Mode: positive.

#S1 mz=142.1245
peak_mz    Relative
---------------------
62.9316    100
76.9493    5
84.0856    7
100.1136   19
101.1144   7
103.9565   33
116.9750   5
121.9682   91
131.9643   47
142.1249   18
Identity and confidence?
Likely formula C8H15NO ([M+H]+, ion C8H16NO+). Some main peaks are unassigned, so the spectrum may be mixed. RT = 790 s

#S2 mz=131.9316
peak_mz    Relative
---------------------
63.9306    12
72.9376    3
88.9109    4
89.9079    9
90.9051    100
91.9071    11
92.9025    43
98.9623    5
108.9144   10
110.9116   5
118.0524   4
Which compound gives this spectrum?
Reads as inorganic or metal-containing ion. Estimated probability 0.80. RT = 794 s

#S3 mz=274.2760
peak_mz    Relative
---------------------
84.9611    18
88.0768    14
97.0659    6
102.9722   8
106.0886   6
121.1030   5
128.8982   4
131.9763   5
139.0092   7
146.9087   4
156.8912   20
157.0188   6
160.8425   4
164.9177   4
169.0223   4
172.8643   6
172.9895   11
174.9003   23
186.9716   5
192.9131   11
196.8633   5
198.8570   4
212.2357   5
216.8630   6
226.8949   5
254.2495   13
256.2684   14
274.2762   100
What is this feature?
Best ion formula, uncertain: C16H36NO2+. A better scan would help confirm this. RT = 795 s

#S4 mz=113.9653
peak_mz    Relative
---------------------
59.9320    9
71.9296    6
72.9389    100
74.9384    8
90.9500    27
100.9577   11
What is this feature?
Reads as inorganic or metal-containing ion. Estimated probability 0.80. RT = 796 s

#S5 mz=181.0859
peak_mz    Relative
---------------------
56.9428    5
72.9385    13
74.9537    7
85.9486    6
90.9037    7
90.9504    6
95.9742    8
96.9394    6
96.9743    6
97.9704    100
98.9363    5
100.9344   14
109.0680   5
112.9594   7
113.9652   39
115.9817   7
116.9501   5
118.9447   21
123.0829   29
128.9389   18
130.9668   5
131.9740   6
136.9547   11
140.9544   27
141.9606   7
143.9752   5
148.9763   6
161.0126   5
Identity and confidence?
Reads as inorganic or metal-containing ion. Estimated probability 0.80. RT = 804 s

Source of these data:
Source given for the study: food metagenome
Mass spectrometer: maXis
Method: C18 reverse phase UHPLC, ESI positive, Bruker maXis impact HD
Material: not entered
Study: GFOP - Food - Beverage - Data set 1
Repository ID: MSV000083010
